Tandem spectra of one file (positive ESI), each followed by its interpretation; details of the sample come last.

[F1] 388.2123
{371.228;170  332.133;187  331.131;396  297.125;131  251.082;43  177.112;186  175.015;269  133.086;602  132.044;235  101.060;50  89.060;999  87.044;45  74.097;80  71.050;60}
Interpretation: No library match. No confident formula. By mass alone: 89.060 C4H9O2+, 74.097 C4H12N+, 71.050 C4H7O+. RT 217 s.

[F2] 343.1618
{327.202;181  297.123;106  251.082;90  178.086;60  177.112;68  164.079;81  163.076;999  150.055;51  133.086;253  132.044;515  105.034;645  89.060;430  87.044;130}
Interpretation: Ion formula probably C13H27O10+. May be an in-source fragment. RT 217 s.
Peaks:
177.112: C8H17O4+
163.076: C10H11O2+
133.086: C6H13O3+
105.034: C7H5O+
89.060: C4H9O2+
87.044: C4H7O2+

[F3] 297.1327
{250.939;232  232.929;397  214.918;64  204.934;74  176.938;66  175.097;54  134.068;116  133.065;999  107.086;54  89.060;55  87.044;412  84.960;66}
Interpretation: Ion C15H21O6+, likely [M+H]+ of C15H20O6; structure open. A better scan would help confirm this. RT 219 s.
Peaks:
175.097: C8H15O4+
133.065: C9H9O+
107.086: C8H11+
89.060: C4H9O2+
87.044: C4H7O2+

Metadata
Mass spectrometer: Q Exactive
Method: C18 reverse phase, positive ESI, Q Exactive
Run type: blank
